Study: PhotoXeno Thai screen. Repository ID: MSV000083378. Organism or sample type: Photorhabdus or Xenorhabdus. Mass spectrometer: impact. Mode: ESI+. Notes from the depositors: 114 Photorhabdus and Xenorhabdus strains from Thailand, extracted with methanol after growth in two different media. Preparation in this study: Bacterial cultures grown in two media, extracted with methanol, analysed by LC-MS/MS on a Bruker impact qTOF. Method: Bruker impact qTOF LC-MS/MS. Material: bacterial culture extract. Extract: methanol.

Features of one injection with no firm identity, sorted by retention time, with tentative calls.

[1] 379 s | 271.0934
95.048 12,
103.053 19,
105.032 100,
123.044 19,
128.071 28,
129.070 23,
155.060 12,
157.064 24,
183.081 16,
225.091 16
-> Best ion formula, uncertain: C16H15O4+. Confidence 0.59.
Fragment ions: 95.048 C6H7O+ | 103.053 C8H7+ | 105.032 C7H5O+ | 123.044 C7H7O2+ | 129.070 C10H9+ | 157.064 C11H9O+ | 183.081 C13H11O+ (C3H4O3 lost) | 225.091 C15H13O2+ (CH2O2 lost)

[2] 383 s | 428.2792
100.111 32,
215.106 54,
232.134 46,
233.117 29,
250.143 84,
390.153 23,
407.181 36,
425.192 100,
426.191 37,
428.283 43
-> By mass alone: 100.111 C6H14N+. No confident formula. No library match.

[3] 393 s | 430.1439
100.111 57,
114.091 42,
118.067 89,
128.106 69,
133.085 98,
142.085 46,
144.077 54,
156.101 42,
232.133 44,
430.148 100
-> Likely formula C20H25NO8 ([M+Na]+, ion C20H25NNaO8+). Another ion of the same compound would help confirm this. Confidence 0.87.
Fragment ions: 100.111 C6H14N+ | 114.091 C6H12NO+ | 128.106 C7H14NO+ | 133.085 C6H13O3+ | 142.085 C7H12NO2+ | 144.077 C8H11NNa+ | 156.101 C8H14NO2+ | 232.133 C14H18NO2+ | 430.148 C20H25NNaO8+ precursor

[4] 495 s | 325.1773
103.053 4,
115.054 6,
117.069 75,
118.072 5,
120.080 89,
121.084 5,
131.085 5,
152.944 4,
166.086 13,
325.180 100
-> Tentative formulas, best first: C13H29N2O5S+, score 0.11. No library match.

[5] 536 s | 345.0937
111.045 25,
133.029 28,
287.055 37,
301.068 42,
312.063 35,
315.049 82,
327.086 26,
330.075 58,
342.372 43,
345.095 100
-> Likely formula C18H16O7 ([M+H]+, ion C18H17O7+). Confidence 0.82.
Fragment ions: 111.045 C6H7O2+ | 133.029 C8H5O2+ | 287.055 C15H11O6+ (C3H6O lost) | 301.068 C16H13O6+ (C2H4O lost) | 315.049 C16H11O7+ (C2H6 lost) | 327.086 C18H15O6+ (H2O lost) | 345.095 C18H17O7+ precursor
